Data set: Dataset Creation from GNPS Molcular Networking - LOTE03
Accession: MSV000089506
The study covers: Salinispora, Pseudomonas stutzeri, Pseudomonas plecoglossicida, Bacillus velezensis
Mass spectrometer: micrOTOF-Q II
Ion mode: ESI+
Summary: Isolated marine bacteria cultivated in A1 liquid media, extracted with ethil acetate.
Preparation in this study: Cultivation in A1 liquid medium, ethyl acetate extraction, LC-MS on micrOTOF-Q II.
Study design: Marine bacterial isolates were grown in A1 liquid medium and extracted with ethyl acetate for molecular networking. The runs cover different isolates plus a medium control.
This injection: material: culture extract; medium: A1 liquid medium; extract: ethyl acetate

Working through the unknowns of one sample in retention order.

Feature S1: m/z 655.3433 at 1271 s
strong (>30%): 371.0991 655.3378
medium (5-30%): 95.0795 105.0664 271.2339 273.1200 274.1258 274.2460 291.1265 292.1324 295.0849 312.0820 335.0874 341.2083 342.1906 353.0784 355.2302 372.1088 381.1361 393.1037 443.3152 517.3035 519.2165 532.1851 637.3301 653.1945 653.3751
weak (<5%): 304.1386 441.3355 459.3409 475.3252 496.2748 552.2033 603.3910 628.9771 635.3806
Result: Mass differences fit H2O to 637.3301. Tentative formulas, best first: C32H51N2O12+, score 0.08.

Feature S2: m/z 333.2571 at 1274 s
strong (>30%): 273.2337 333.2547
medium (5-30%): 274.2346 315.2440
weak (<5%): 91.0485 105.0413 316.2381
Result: Mass differences fit H2O to 315.2440, C2H4O2 to 273.2337. Tentative formulas, best first: C20H33N2O2+, score 0.40; C18H38O3P+, score 0.31.

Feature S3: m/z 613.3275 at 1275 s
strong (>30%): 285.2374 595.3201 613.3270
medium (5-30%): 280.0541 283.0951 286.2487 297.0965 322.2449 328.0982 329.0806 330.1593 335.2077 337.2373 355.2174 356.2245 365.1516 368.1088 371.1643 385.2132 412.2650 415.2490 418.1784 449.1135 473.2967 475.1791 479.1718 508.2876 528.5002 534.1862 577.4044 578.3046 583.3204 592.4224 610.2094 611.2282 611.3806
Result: Mass differences fit H2O to 595.3201, CH2O to 583.3204. Tentative formulas, best first: C38H43F2N2O3+, score 0.76; C35H50O7P+, score 0.22. Top candidate: [M+H]+ of C38H42F2N2O3. Assuming C38H43F2N2O3+: peaks explained: 595.3201 C38H41F2N2O2+, 583.3204 C37H41F2N2O2+, 578.3046 C38H41FNO3+, 475.1791 C28H25F2N2O3+, 415.2490 C26H33F2O2+, 356.2245 C22H30NO3+, 337.2373 C21H31F2O+, 329.0806 C22H11F2O+, 328.0982 C21H14NO3+.
